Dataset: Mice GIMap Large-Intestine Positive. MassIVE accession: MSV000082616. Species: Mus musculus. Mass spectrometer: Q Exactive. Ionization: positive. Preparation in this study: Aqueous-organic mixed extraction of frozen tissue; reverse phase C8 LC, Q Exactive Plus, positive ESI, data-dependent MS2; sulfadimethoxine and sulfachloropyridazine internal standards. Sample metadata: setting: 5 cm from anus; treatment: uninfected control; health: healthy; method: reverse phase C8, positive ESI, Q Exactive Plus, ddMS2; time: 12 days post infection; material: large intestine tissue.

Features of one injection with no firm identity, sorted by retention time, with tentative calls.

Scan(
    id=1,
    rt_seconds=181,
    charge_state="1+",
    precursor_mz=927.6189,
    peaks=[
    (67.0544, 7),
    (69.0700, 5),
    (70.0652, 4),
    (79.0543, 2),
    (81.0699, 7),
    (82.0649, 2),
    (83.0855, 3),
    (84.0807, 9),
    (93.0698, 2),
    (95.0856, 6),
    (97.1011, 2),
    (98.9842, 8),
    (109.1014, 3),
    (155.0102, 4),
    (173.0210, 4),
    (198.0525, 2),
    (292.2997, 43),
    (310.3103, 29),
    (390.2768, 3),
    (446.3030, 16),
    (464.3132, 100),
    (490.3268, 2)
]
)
Tentative composition C46H93N2O12P2+. (p = 0.53).
Peak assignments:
- 67.0544 C5H7+
- 69.0700 C5H9+
- 81.0699 C6H9+
- 84.0807 C5H10N+
- 95.0856 C7H11+
- 98.9842 H4O4P+
- 155.0102 C3H8O5P+
- 173.0210 C3H10O6P+
- 292.2997 C20H38N+
- 310.3103 C20H40NO+
- 446.3030 C23H45NO5P+
- 464.3132 C23H47NO6P+

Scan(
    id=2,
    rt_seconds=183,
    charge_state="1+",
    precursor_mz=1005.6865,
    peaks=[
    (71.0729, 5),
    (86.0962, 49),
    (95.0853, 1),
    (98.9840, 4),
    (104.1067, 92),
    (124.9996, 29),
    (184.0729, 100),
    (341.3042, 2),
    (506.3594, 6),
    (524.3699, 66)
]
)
Small ions: 104.1067 C5H14NO+, 86.0962 C5H12N+.

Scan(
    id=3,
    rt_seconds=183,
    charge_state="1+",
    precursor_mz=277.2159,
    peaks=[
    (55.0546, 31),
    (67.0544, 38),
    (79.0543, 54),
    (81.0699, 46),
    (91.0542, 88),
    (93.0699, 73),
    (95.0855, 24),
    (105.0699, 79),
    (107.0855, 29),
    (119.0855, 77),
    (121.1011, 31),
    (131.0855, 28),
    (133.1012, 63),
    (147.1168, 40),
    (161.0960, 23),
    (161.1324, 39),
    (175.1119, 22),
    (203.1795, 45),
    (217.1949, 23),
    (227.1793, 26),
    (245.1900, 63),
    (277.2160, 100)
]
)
Ion formula C18H29O2+; adduct and structure open. A better scan would help confirm this. (p = 0.96).
Peak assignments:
- 55.0546 C4H7+
- 67.0544 C5H7+
- 79.0543 C6H7+
- 81.0699 C6H9+
- 91.0542 C7H7+
- 93.0699 C7H9+
- 95.0855 C7H11+
- 105.0699 C8H9+
- 107.0855 C8H11+
- 119.0855 C9H11+
- 121.1011 C9H13+
- 131.0855 C10H11+
- 133.1012 C10H13+
- 147.1168 C11H15+
- 161.0960 C11H13O+
- 161.1324 C12H17+
- 175.1119 C12H15O+
- 203.1795 C15H23+
- 217.1949 C16H25+
- 227.1793 C17H23+
- 245.1900 C17H25O+
- 277.2160 precursor

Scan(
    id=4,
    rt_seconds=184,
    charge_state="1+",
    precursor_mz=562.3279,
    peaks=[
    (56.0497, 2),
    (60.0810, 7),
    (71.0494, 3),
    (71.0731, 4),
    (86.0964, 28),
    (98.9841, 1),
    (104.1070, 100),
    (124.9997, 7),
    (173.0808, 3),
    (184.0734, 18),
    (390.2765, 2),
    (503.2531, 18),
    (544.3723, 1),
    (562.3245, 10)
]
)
A weak lead: LPC 18:0, C26H54NO7P, [M+K]+. (p = 0.55).
Peak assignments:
- 60.0810 C3H10N+
- 86.0964 C5H12N+
- 104.1070 C5H14NO+
- 503.2531 C23H45KO7P+
- 562.3245 precursor

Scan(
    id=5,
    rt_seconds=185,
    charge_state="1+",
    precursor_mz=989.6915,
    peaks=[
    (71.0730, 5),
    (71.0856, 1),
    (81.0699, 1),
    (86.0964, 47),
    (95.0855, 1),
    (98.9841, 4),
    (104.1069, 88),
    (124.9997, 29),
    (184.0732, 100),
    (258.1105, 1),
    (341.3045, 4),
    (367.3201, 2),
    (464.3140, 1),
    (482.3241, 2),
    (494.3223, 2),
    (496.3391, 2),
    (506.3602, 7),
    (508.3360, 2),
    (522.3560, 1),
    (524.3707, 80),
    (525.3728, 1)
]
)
Small ions: 104.1069 C5H14NO+, 86.0964 C5H12N+.

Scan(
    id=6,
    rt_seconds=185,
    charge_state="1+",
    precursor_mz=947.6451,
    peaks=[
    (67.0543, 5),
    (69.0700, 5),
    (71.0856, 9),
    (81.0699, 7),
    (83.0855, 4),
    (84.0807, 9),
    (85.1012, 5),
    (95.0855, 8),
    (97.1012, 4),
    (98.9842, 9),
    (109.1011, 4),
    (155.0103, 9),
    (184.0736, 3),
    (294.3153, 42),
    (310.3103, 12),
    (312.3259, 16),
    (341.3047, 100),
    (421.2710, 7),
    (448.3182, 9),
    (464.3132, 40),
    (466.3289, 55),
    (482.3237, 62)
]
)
Small ions: 95.0855 C7H11+, 85.1012 C6H13+, 84.0807 C5H10N+, 81.0699 C6H9+, 71.0856 C5H11+, 69.0700 C5H9+.

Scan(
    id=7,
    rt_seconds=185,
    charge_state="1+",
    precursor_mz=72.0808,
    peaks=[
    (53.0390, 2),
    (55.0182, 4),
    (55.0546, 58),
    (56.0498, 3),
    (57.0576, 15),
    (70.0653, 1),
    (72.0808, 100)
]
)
Ion formula C4H10N+; adduct and structure open. (p = 1.00).
Peak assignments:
- 55.0546 C4H7+
- 56.0498 C3H6N+
- 72.0808 precursor

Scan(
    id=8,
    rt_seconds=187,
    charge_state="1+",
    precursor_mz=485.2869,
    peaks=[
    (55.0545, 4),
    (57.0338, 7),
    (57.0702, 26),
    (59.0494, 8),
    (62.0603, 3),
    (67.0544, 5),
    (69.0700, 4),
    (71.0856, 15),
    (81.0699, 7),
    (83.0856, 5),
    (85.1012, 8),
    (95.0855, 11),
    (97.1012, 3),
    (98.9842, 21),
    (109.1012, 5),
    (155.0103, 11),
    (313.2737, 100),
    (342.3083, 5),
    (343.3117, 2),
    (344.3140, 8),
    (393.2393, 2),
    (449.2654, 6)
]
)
A weak lead: LPG 16:0, C22H45O9P, [M+H]+. (p = 0.67).
Peak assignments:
- 57.0338 C3H5O+
- 57.0702 C4H9+
- 59.0494 C3H7O+
- 67.0544 C5H7+
- 69.0700 C5H9+
- 71.0856 C5H11+
- 81.0699 C6H9+
- 83.0856 C6H11+
- 85.1012 C6H13+
- 95.0855 C7H11+
- 98.9842 H4O4P+
- 109.1012 C8H13+
- 155.0103 C3H8O5P+
- 313.2737 C19H37O3+
- 449.2654 C22H42O7P+

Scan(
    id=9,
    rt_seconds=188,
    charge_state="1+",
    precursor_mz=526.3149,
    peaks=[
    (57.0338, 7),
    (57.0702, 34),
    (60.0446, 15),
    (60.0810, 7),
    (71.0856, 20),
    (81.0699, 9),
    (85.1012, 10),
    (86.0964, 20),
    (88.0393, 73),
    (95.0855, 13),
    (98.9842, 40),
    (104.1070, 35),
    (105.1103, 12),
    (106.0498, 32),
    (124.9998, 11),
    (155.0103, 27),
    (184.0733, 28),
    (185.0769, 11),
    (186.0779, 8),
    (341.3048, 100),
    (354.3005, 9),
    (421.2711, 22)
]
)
A weak lead: LPS 18:0, C24H48NO9P, [M+H]+. (p = 0.68).
Peak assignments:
- 57.0338 C3H5O+
- 57.0702 C4H9+
- 60.0446 C2H6NO+
- 60.0810 C3H10N+
- 71.0856 C5H11+
- 81.0699 C6H9+
- 85.1012 C6H13+
- 86.0964 C5H12N+
- 88.0393 C3H6NO2+
- 95.0855 C7H11+
- 98.9842 H4O4P+
- 104.1070 C5H14NO+
- 106.0498 C3H8NO3+
- 124.9998 C2H6O4P+
- 155.0103 C3H8O5P+
- 184.0733 C5H15NO4P+
- 341.3048 C21H41O3+
- 354.3005 C21H40NO3+
- 421.2711 C21H42O6P+

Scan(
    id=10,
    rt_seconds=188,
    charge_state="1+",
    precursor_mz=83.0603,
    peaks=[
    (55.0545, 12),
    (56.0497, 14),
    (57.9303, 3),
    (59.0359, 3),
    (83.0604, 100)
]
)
Ion formula C4H7N2+; adduct and structure open. A better scan would help confirm this.

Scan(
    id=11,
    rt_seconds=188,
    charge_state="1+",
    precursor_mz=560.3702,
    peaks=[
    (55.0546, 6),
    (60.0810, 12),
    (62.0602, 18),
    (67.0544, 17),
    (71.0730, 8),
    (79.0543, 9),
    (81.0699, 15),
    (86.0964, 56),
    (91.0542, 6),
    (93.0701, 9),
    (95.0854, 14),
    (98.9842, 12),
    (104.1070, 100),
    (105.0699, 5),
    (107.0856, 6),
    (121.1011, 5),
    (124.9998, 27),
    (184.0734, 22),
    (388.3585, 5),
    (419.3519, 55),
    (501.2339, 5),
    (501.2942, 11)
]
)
Tentative composition C27H56NNaO7P+. This ion alone may not settle the call. (p = 0.73).
Peak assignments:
- 55.0546 C4H7+
- 60.0810 C3H10N+
- 62.0602 C2H8NO+
- 67.0544 C5H7+
- 79.0543 C6H7+
- 81.0699 C6H9+
- 86.0964 C5H12N+
- 91.0542 C7H7+
- 93.0701 C7H9+
- 95.0854 C7H11+
- 104.1070 C5H14NO+
- 105.0699 C8H9+
- 107.0856 C8H11+
- 121.1011 C9H13+
- 388.3585 C26H46NO+
- 501.2942 C24H47NaO7P+

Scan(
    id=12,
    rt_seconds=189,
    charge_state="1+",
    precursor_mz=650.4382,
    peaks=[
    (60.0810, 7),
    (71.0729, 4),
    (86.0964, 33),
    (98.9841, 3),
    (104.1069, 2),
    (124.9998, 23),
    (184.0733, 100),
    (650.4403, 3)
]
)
Likely the lipid PC 25:1;O (C33H65NO9P, [M]+). (p = 0.70).
Peak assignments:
- 60.0810 C3H10N+
- 86.0964 C5H12N+
- 124.9998 C2H6O4P+
- 184.0733 C5H15NO4P+
- 650.4403 precursor

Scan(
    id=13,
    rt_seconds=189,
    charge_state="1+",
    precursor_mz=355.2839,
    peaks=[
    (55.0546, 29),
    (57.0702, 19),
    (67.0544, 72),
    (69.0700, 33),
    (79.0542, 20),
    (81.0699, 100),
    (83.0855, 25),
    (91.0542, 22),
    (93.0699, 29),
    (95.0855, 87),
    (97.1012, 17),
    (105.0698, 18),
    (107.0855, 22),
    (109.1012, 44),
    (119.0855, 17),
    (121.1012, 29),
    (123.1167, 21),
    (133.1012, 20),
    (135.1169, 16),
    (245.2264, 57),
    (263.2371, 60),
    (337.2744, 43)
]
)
Ion C21H39O4+, likely [M+H]+ of C21H38O4; structure open. (p = 0.97).
Peak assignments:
- 55.0546 C4H7+
- 57.0702 C4H9+
- 67.0544 C5H7+
- 69.0700 C5H9+
- 79.0542 C6H7+
- 81.0699 C6H9+
- 83.0855 C6H11+
- 91.0542 C7H7+
- 93.0699 C7H9+
- 95.0855 C7H11+
- 97.1012 C7H13+
- 105.0698 C8H9+
- 107.0855 C8H11+
- 109.1012 C8H13+
- 119.0855 C9H11+
- 121.1012 C9H13+
- 123.1167 C9H15+
- 133.1012 C10H13+
- 135.1169 C10H15+
- 245.2264 C18H29+
- 263.2371 C18H31O+
- 337.2744 C21H37O3+

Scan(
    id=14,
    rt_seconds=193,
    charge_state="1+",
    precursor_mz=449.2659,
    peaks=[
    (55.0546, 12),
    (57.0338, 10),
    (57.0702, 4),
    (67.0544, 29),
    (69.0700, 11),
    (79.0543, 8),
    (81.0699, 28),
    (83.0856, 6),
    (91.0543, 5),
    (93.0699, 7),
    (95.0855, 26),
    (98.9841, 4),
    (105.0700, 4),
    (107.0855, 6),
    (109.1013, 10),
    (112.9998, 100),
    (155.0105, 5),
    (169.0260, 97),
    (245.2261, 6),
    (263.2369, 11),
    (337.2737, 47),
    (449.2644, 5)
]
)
Tentatively CCCCCC=CCC=CCCCCCCCC(=O)OCC(O)COP(=O)(O)OC or a related isomer (C22H41O7P, [M+H]+). Class: Glycerophospholipids. (p = 0.53).
Peak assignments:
- 55.0546 C4H7+
- 57.0338 C3H5O+
- 57.0702 C4H9+
- 67.0544 C5H7+
- 69.0700 C5H9+
- 79.0543 C6H7+
- 81.0699 C6H9+
- 83.0856 C6H11+
- 91.0543 C7H7+
- 93.0699 C7H9+
- 95.0855 C7H11+
- 98.9841 H4O4P+
- 105.0700 C8H9+
- 107.0855 C8H11+
- 109.1013 C8H13+
- 112.9998 CH6O4P+
- 155.0105 C3H8O5P+
- 169.0260 C4H10O5P+
- 245.2261 C18H29+
- 263.2369 C18H31O+
- 337.2737 C21H37O3+
- 449.2644 precursor
Ranked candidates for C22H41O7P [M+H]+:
- CCCCCC=CCC=CCCCCCCCC(=O)OCC(O)COP(=O)(O)OC (53%)
- CCCCCC=CCC=CCCCCCCCC(=O)OC(CO)COP(=O)(O)OC (in silico) (4%)
- other (43%)

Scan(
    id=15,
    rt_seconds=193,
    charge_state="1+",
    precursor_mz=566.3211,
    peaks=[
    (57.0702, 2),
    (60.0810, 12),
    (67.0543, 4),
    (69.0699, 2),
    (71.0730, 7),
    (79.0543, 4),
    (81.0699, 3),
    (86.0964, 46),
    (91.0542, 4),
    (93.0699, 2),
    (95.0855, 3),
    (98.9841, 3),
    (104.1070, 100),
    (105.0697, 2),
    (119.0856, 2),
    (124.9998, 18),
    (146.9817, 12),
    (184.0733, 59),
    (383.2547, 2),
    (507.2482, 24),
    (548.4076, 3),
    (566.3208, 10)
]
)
Ion C28H50NNaO7P+, likely [M+Na]+ of C28H50NO7P; structure open. Class: Glycerophospholipids. (p = 0.96).
Peak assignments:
- 60.0810 C3H10N+
- 67.0543 C5H7+
- 86.0964 C5H12N+
- 91.0542 C7H7+
- 104.1070 C5H14NO+
- 146.9817 C2H5NaO4P+
- 507.2482 C25H41NaO7P+
- 566.3208 precursor

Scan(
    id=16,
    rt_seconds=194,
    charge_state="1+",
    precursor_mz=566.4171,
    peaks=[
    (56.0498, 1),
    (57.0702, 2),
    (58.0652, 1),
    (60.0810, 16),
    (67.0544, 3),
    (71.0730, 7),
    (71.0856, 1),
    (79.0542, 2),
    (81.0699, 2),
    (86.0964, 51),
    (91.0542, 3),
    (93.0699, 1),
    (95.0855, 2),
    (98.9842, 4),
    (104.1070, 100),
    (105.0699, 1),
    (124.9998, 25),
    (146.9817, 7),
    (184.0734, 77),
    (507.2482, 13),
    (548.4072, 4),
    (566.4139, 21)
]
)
Likely the lipid LPC 21:0 (C29H60NO7P, [M+H]+). (p = 0.88).
Peak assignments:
- 60.0810 C3H10N+
- 86.0964 C5H12N+
- 104.1070 C5H14NO+
- 124.9998 C2H6O4P+
- 184.0734 C5H15NO4P+
- 548.4072 C29H59NO6P+
- 566.4139 precursor

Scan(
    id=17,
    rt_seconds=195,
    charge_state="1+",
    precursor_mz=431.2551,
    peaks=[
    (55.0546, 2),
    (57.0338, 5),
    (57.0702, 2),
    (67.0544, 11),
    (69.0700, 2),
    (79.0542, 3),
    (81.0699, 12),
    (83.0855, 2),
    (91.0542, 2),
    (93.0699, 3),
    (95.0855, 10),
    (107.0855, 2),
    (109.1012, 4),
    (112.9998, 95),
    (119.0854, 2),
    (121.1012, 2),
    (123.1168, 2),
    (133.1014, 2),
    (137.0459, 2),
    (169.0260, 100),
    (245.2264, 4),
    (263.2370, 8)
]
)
Tentative composition C22H40O6P+. This ion alone may not settle the call. (p = 0.90).
Peak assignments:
- 57.0338 C3H5O+
- 67.0544 C5H7+
- 81.0699 C6H9+
- 95.0855 C7H11+
- 109.1012 C8H13+
- 112.9998 CH6O4P+
- 169.0260 C4H10O5P+
- 263.2370 C18H31O+

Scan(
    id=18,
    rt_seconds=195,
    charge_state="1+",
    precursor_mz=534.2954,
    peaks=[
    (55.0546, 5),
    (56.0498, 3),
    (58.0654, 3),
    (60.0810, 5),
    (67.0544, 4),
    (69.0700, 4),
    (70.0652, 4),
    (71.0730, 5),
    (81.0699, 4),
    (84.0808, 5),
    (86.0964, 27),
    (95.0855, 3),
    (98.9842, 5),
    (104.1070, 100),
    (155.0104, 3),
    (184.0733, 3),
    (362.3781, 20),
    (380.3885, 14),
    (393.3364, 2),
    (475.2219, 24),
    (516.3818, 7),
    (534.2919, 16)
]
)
Likely the lipid LPC 16:0 (C24H50NO7P, [M+K]+). This ion alone may not settle the call. (p = 0.84).
Peak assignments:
- 55.0546 C4H7+
- 60.0810 C3H10N+
- 67.0544 C5H7+
- 69.0700 C5H9+
- 70.0652 C4H8N+
- 81.0699 C6H9+
- 84.0808 C5H10N+
- 86.0964 C5H12N+
- 104.1070 C5H14NO+
- 475.2219 C21H41KO7P+
- 534.2919 precursor

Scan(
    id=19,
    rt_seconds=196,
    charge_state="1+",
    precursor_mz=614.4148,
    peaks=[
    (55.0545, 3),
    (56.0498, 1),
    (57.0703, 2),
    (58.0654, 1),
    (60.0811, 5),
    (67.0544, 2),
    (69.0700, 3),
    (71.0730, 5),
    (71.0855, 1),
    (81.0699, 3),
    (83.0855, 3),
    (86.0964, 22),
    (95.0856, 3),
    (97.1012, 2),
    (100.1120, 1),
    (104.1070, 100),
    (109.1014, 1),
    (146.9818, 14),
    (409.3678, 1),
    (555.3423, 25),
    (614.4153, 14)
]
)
A weak lead: LPC 23:1, C31H62NO7P, [M+Na]+. (p = 0.52).
Peak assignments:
- 60.0811 C3H10N+
- 86.0964 C5H12N+
- 104.1070 C5H14NO+
- 146.9818 C2H5NaO4P+
- 555.3423 C28H53NaO7P+
- 614.4153 precursor

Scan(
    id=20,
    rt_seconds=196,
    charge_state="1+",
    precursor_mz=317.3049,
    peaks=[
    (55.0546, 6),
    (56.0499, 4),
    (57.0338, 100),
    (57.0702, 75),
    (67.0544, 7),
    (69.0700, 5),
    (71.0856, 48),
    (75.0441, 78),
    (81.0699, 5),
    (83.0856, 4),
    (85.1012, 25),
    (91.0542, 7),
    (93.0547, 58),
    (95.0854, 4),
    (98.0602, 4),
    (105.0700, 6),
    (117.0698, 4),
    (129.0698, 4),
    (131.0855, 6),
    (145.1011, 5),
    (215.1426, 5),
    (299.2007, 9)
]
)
A weak lead: MG O-16:0, C19H40O3, [M+H]+. (p = 0.64).
Peak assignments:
- 55.0546 C4H7+
- 57.0338 C3H5O+
- 57.0702 C4H9+
- 67.0544 C5H7+
- 69.0700 C5H9+
- 71.0856 C5H11+
- 75.0441 C3H7O2+
- 81.0699 C6H9+
- 85.1012 C6H13+
- 93.0547 C3H9O3+

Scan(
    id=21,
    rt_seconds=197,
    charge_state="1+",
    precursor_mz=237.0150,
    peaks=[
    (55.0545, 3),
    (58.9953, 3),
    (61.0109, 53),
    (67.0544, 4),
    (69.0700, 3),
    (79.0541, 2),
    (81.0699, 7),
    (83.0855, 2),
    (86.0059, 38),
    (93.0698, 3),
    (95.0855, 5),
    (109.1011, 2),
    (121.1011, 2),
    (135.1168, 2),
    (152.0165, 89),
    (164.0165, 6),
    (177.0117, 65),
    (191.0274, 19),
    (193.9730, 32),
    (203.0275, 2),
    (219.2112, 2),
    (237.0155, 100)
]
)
Tentatively 2-(4,5-dihydro-1,3-thiazol-2-yl)-1,3-benzothiazol-6-ol, Oc1ccc2nc(C3=NCCS3)sc2c1 (C10H8N2OS2, [M+H]+). Class: Benzothiazoles. (p = 0.52).
Peak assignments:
- 61.0109 C2H5S+
- 86.0059 C3H4NS+
- 152.0165 C7H6NOS+
- 164.0165 C8H6NOS+
- 177.0117 C8H5N2OS+
- 191.0274 C9H7N2OS+
- 237.0155 precursor
Ranked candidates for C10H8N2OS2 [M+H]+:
- 2-(4,5-dihydro-1,3-thiazol-2-yl)-1,3-benzothiazol-6-ol, Oc1ccc2nc(C3=NCCS3)sc2c1 (52%)
- 2-(4,5-dihydro-1,3-thiazol-2-yl)-1,2-benzothiazol-3-one, O=c1c2ccccc2sn1C1=NCCS1 (4%)
- 2-(4,5-dihydro-1,3-thiazol-2-yl)-1,3-benzothiazol-4-ol, Oc1cccc2sc(C3=NCCS3)nc12 (4%)
- other (40%)

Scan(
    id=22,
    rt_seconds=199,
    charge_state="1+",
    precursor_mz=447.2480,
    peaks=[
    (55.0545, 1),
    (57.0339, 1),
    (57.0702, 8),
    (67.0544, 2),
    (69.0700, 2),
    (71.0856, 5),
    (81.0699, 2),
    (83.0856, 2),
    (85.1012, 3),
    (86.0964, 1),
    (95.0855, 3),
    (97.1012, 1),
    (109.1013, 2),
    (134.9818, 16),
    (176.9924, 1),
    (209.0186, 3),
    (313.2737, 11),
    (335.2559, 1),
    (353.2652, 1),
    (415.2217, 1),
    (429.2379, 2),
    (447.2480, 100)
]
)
Tentatively CCCCCCCCCCCCCCCC(=O)OCC(O)COP(=O)(O)OC or a related isomer (C20H41O7P, [M+Na]+). Class: Glycerophospholipids. (p = 0.52).
Peak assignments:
- 55.0545 C4H7+
- 57.0339 C3H5O+
- 57.0702 C4H9+
- 67.0544 C5H7+
- 69.0700 C5H9+
- 71.0856 C5H11+
- 81.0699 C6H9+
- 83.0856 C6H11+
- 85.1012 C6H13+
- 95.0855 C7H11+
- 97.1012 C7H13+
- 109.1013 C8H13+
- 134.9818 CH5NaO4P+
- 176.9924 C3H7NaO5P+
- 209.0186 C4H11NaO6P+
- 313.2737 C19H37O3+
- 353.2652 C19H38NaO4+
- 415.2217 C19H37NaO6P+
- 429.2379 C20H39NaO6P+
- 447.2480 precursor
Ranked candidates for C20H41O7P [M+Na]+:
- CCCCCCCCCCCCCCCC(=O)OCC(O)COP(=O)(O)OC (52%)
- CCCCCCCCCCCCCCCC(=O)OC(CO)COP(=O)(O)OC (in silico) (5%)
- other (43%)
